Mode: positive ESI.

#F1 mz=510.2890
86.097 / 12% = C5H12N+, 89.060 / 25%, 128.071 / 43% = C6H10NO2+, 133.086 / 10%, 161.133 / 12% = C12H17+, 255.210 / 11% = C19H27+,
412.321 / 100% = C27H42NO2+ loss of H2O4S, 413.325 / 31%, 430.331 / 15% = C27H44NO3+ loss of SO3, 510.290 / 91% = precursor
Call: Ion formula probably C27H44NO6S+. Another ion of the same compound would help confirm this. Estimated probability 0.89. Retention time: 182 s.

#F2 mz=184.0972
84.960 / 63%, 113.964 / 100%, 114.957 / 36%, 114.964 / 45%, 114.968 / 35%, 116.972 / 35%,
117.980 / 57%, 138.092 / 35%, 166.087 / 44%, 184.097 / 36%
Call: Ion formula probably C9H14NO3+. Some main peaks are unassigned, so the spectrum may be mixed. Retention time: 105 s.

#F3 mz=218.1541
57.034 / 23% = C3H5O+ loss of C11H15N, 85.029 / 100%, 107.049 / 69% = C7H7O+ loss of C7H13N, 133.065 / 87% = C9H9O+ loss of C5H11N, 137.097 / 26% = C9H13O+ loss of C5H7N, 142.087 / 22%,
146.997 / 23%, 159.081 / 29% = C11H11O+ loss of C3H9N, 200.990 / 47%, 201.128 / 43% = C14H17O+ loss of NH3
Call: The ion is C14H20NO+. Estimated probability 0.90. Retention time: 143 s.
Structure candidates for C14H21NO2 [M+H-H2O]+, most likely first: 4-[2-amino-1-(1-hydroxycyclohexyl)ethyl]phenol, NCC(c1ccc(O)cc1)C1(O)CCCCC1: 30%; not listed: 70%

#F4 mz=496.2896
71.049 / 28% = C4H7O+, 99.044 / 92% = C5H7O2+, 247.169 / 100% = C16H23O2+, 248.173 / 23%, 379.227 / 21% = C25H31O3+ loss of CH11NO5, 407.222 / 37% = C26H31O4+ loss of H11NO4,
416.352 / 53%, 425.232 / 60% = C26H33O5+ loss of H9NO3, 461.253 / 26% = C26H37O7+ loss of H2O + NH3, 479.264 / 62% = C26H39O8+ loss of NH3
Call: Likely formula C26H38O8 ([M+NH4]+, ion C26H42NO8+). A better scan would help confirm this. Estimated probability 0.90. Retention time: 213 s.

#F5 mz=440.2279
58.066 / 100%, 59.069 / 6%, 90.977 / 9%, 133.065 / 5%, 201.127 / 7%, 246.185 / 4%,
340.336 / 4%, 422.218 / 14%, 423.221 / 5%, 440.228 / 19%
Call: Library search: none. Ranked ion formulas (unconfirmed): C22H34NO8+ (score 0.89, explains 47%). Under C22H34NO8+: fragment formulas: 422.218 C22H32NO7+, 246.185 C16H24NO+, 201.127 C14H17O+, 133.065 C9H9O+, 58.066 C3H8N+. Mass differences fit H2O to 422.218. Retention time: 99 s.

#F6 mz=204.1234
88.039 / 24% = C3H6NO2+ loss of C6H12O2, 109.065 / 30% = C7H9O+ loss of C2H9NO3, 116.071 / 70% = C5H10NO2+ loss of C4H8O2, 126.092 / 81% = C7H12NO+ loss of C2H6O3, 144.102 / 81% = C7H14NO2+ loss of C2H4O2, 160.039 / 100%,
162.076 / 17% = C6H12NO4+ loss of C3H6, 162.113 / 22% = C7H16NO3+ loss of C2H2O, 169.086 / 22% = C9H13O3+ loss of H2O + NH3, 186.113 / 27% = C9H16NO3+ loss of H2O
Call: The ion is C9H18NO4+. Estimated probability 1.00. Retention time: 45 s.

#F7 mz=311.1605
70.065 / 4% = C4H8N+, 86.097 / 3% = C5H12N+, 95.086 / 3% = C7H11+, 101.060 / 5% = C5H9O2+, 193.098 / 8% = C10H13N2O2+ loss of C5H10O3, 211.108 / 7% = C10H15N2O3+ loss of C5H8O2,
247.243 / 3%, 248.901 / 8%, 293.150 / 8% = C15H21N2O4+ loss of H2O, 311.160 / 100% = precursor
Call: Ion formula probably C15H23N2O5+. A better scan would help confirm this. Estimated probability 0.79. Retention time: 137 s.

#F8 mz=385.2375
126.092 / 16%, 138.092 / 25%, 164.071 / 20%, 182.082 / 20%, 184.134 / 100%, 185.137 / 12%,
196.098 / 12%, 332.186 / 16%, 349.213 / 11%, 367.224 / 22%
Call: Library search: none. No formula scored well. Fragments with one fitting formula: 138.092 C8H12NO+, 126.092 C7H12NO+. Retention time: 185 s.

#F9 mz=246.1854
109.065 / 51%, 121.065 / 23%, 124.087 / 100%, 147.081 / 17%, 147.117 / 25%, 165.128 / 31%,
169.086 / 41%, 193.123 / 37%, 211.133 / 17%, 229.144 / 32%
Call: The ion is C16H24NO+. Another ion of the same compound would help confirm this. Retention time: 180 s.

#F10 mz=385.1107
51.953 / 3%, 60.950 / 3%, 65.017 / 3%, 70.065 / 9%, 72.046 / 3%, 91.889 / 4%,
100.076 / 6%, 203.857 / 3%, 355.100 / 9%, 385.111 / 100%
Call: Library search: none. No formula scored well. Mass differences fit CH2O to 355.100. Fragments with one fitting formula: 100.076 C5H10NO+, 70.065 C4H8N+. Often a marker: 70.065 (proline immonium); isomers are possible. Retention time: 34 s.

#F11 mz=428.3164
81.070 / 8% = C6H9+, 95.085 / 7% = C7H11+, 100.076 / 8% = C5H10NO+, 128.071 / 24% = C6H10NO2+, 161.133 / 9% = C12H17+, 224.128 / 17% = C12H18NO3+,
225.132 / 15%, 273.221 / 10% = C19H29O+ loss of C8H13NO2, 412.322 / 7%, 428.316 / 100% = precursor
Call: Ion formula probably C27H42NO3+. Estimated probability 0.55. Retention time: 214 s.

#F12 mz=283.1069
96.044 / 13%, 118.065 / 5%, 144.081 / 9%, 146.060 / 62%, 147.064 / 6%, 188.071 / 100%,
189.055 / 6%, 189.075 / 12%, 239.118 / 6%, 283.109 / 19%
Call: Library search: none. No formula scored well. Fragments with one fitting formula: 144.081 C10H10N+, 96.044 C5H6NO+. Retention time: 140 s.

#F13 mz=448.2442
70.065 / 11% = C4H8N+, 84.081 / 81% = C5H10N+, 86.096 / 9% = C5H12N+, 116.071 / 4%, 126.092 / 100% = C7H12NO+, 127.095 / 11%,
187.108 / 4% = C8H15N2O3+, 307.128 / 6%, 402.239 / 7% = C22H32N3O4+ loss of CH2O2, 448.246 / 8% = precursor
Call: Ion formula probably C23H34N3O6+. Another ion of the same compound would help confirm this. Estimated probability 0.61. Retention time: 157 s.

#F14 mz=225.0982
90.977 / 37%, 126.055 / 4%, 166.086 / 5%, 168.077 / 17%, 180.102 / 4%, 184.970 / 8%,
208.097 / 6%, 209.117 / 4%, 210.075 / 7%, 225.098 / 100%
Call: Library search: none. No formula scored well. Fragments with one fitting formula: 168.077 C7H10N3O2+, 126.055 C6H8NO2+. Retention time: 111 s.

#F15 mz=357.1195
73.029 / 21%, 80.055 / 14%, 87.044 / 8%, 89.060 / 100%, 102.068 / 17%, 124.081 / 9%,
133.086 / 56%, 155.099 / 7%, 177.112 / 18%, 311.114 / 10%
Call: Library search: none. Ranked ion formulas (unconfirmed): C17H17N4O5+ (score 0.71, explains 68%). If right, neutral C17H16N4O5, [M+H]+. Under C17H17N4O5+: fragment formulas: 311.114 C16H15N4O3+, 87.044 C4H7O2+, 73.029 C3H5O2+. Mass differences fit CH2O2 to 311.114. Retention time: 172 s.

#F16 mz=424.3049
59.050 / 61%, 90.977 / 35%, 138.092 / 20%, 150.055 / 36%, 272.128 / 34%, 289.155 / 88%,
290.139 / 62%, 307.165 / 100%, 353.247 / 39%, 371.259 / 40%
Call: The ion is C24H42NO5+. A better scan would help confirm this. Some main peaks are unassigned, so the spectrum may be mixed. Retention time: 223 s.

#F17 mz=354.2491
55.055 / 11% = C4H7+, 57.034 / 10% = C3H5O+, 59.050 / 100% = C3H7O+, 81.070 / 9% = C6H9+, 83.086 / 9% = C6H11+, 87.044 / 53% = C4H7O2+,
95.085 / 9% = C7H11+, 117.091 / 23% = C6H13O2+, 126.092 / 16%, 135.117 / 11% = C10H15+
Call: Likely formula C16H32O7 ([M+NH4]+, ion C16H36NO7+). Estimated probability 0.90. Retention time: 221 s.
Structure candidates for C16H32O7 [M+NH4]+, most likely first: CC(O)COC(C)COC(C)COC(C)COC(C)COC=O (in silico): 11%; CC(COC(C)COC(C)COC(C)COC(C)CO)OC=O (in silico): 5%; not listed: 84%

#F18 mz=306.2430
69.070 / 2% = C5H9+, 80.050 / 21% = C5H6N+, 86.097 / 3% = C5H12N+, 90.977 / 2%, 97.065 / 2% = C6H9O+, 126.128 / 3% = C8H16N+ loss of C11H16O2,
150.055 / 3% = C8H8NO2+ loss of C11H24, 272.128 / 3%, 289.155 / 3%, 306.243 / 100% = precursor
Call: The ion is C19H32NO2+. A better scan would help confirm this. Estimated probability 0.96. Retention time: 227 s.

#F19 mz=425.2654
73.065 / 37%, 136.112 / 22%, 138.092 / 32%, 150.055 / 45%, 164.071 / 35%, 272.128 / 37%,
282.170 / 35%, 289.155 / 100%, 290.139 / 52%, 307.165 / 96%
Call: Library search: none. No formula scored well. Fragments with one fitting formula: 138.092 C8H12NO+, 136.112 C9H14N+, 73.065 C4H9O+. Retention time: 226 s.

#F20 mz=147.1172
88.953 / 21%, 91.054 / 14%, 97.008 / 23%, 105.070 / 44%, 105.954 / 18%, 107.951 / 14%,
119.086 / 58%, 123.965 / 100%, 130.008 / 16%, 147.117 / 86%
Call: Ion formula probably C11H15+. May be an in-source fragment. Some main peaks are unassigned, so the spectrum may be mixed. Retention time: 154 s.

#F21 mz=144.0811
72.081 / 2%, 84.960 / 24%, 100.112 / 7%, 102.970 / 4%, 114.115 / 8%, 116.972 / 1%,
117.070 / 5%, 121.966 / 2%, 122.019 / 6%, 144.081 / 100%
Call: Ion formula probably C10H10N+. This spectrum alone may not be enough to confirm it. Retention time: 78 s.

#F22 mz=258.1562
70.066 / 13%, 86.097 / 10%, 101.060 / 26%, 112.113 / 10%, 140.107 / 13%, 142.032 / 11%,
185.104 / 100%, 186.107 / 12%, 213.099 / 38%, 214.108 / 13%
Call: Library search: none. No formula scored well. Mass differences fit C2H7N to 213.099. Fragments with one fitting formula: 140.107 C8H14NO+, 112.113 C7H14N+, 86.097 C5H12N+, 70.066 C4H8N+. Retention time: 41 s.

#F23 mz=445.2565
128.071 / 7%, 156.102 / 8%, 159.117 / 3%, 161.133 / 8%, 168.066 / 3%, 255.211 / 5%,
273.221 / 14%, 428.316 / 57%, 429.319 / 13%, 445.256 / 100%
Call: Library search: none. No formula scored well. Fragments with one fitting formula: 168.066 C8H10NO3+, 161.133 C12H17+, 159.117 C12H15+, 156.102 C8H14NO2+, 128.071 C6H10NO2+. Retention time: 215 s.

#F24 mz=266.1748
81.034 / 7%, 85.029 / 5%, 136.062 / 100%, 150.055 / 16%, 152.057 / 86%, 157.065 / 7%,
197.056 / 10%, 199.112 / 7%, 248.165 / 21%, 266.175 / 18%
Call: Ion formula probably C15H24NO3+. A better scan would help confirm this. Some main peaks are unassigned, so the spectrum may be mixed. Retention time: 21 s.

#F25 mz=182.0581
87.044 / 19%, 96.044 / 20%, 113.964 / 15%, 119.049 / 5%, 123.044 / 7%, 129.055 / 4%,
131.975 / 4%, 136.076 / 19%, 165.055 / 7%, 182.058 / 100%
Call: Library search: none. No formula scored well. Fragments with one fitting formula: 129.055 C6H9O3+, 123.044 C7H7O2+, 87.044 C4H7O2+. Retention time: 16 s.

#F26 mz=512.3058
89.060 / 15%, 112.076 / 45% = C6H10NO+, 124.113 / 9% = C8H14N+, 133.087 / 9%, 396.326 / 33%, 414.337 / 54% = C27H44NO2+ loss of H2O4S,
415.340 / 13%, 494.294 / 100% = C27H44NO5S+ loss of H2O, 495.295 / 32%, 512.306 / 15% = precursor
Call: Likely formula C27H45NO6S ([M+H]+, ion C27H46NO6S+). Estimated probability 0.78. Retention time: 196 s.
Structure candidates for C27H45NO6S [M+H]+, most likely first: CC1CNC2C(C)C3C(CC4C5CCC6CC(OS(=O)(=O)O)CCC6(C)C5CCC43C)OC2(O)C1 (in silico): 15%; not listed: 85%

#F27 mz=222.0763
113.964 / 36%, 120.081 / 100% = C8H10N+ loss of C3H2O4, 141.959 / 32%, 148.076 / 31% = C9H10NO+ loss of C2H2O3, 155.975 / 62%, 166.086 / 46% = C9H12NO2+ loss of C2O2,
176.071 / 40% = C10H10NO2+ loss of CH2O2, 177.957 / 35%, 200.973 / 52%, 222.076 / 45% = precursor
Call: Likely formula C11H11NO4 ([M+H]+, ion C11H12NO4+). Estimated probability 0.76. Retention time: 54 s.
Structure candidates for C11H11NO4 [M+H]+, most likely first: 2-(oxaldehydoylamino)-3-phenylpropanoic acid, O=CC(=O)NC(Cc1ccccc1)C(=O)O: 45%; not listed: 55%

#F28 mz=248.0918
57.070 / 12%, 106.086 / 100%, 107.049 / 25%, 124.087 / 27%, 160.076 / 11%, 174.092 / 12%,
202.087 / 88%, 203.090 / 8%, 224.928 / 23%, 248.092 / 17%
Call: Ion formula probably C13H14NO4+. Retention time: 134 s.

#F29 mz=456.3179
59.050 / 97% = C3H7O+, 81.070 / 8% = C6H9+, 95.085 / 8% = C7H11+, 103.076 / 12% = C5H11O2+, 115.076 / 12% = C6H11O2+, 117.091 / 12% = C6H13O2+,
121.101 / 8% = C9H13+, 131.071 / 100% = C6H11O3+, 132.074 / 10%, 227.180 / 8% = C17H23+
Call: Likely formula C21H42O9 ([M+NH4]+, ion C21H46NO9+). A better scan would help confirm this. Estimated probability 0.75. Retention time: 227 s.
Structure candidates for C21H42O9 [M+NH4]+, most likely first: CC(O)COC(C)COC(C)COC(C)COC(C)COC(C)COC(C)C(=O)O (in silico): 11%; CC(O)COC(C)COC(C)COC(C)COC(C)COC(C)COCCC(=O)O: 3%; not listed: 86%

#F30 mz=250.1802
59.050 / 24% = C3H7O+ loss of C12H17NO, 101.060 / 87% = C5H9O2+ loss of C10H15N, 121.065 / 90% = C8H9O+ loss of C7H15NO, 147.081 / 48% = C10H11O+ loss of C5H13NO, 159.081 / 16%, 173.096 / 21% = C12H13O+ loss of C3H11NO,
215.143 / 100% = C15H19O+ loss of H2O + NH3, 216.147 / 20%, 232.170 / 45% = C15H22NO+ loss of H2O, 233.080 / 17%
Call: [M+H]+ of C15H23NO2, probably N,N-Didesmethylvenlafaxine, COc1ccc(C(CN)C2(O)CCCCC2)cc1. Estimated probability 0.81. Retention time: 176 s.
Structure candidates for C15H23NO2 [M+H]+, most likely first: N,N-Didesmethylvenlafaxine, COc1ccc(C(CN)C2(O)CCCCC2)cc1: 81%; not listed: 19%

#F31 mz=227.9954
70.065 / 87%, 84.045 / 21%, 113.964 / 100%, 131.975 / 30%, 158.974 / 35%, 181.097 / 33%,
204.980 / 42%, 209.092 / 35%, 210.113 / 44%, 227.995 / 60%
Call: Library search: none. No formula scored well. Retention time: 29 s.

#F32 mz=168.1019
81.070 / 37% = C6H9+ loss of C3H5NO2, 84.960 / 69%, 109.065 / 100% = C7H9O+ loss of C2H5NO, 111.044 / 35% = C6H7O2+ loss of C3H7N, 123.081 / 45% = C8H11O+ loss of CH3NO, 124.076 / 39% = C7H10NO+ loss of C2H4O,
125.108 / 44%, 128.020 / 32%, 140.107 / 44% = C8H14NO+ loss of CO, 168.102 / 47% = precursor
Call: Ion formula probably C9H14NO2+. Estimated probability 0.86. Retention time: 120 s.

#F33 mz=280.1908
86.097 / 100% = C5H12N+ loss of C11H14O3, 87.100 / 13%, 121.065 / 25% = C8H9O+ loss of C8H17NO2, 124.087 / 20%, 156.012 / 18%, 204.044 / 34%,
205.048 / 12%, 213.128 / 20% = C15H17O+ loss of CH9NO2, 262.180 / 44% = C16H24NO2+ loss of H2O, 280.191 / 77% = precursor
Call: Likely formula C16H25NO3 ([M+H]+, ion C16H26NO3+). Estimated probability 0.80. Retention time: 147 s.

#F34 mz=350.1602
123.044 / 22% = C7H7O2+, 149.060 / 100% = C9H9O2+, 150.063 / 8%, 160.076 / 10% = C10H10NO+ loss of C8H14O5, 167.070 / 14% = C9H11O3+ loss of C9H13NO3, 187.076 / 28% = C12H11O2+ loss of C6H13NO4,
205.086 / 16% = C12H13O3+ loss of C6H11NO3, 279.102 / 34% = C18H15O3+ loss of H9NO3, 297.112 / 76% = C18H17O4+ loss of 2 H2O + NH3, 298.116 / 19%
Call: Likely formula C18H20O6 ([M+NH4]+, ion C18H24NO6+). Estimated probability 0.89. Retention time: 156 s.

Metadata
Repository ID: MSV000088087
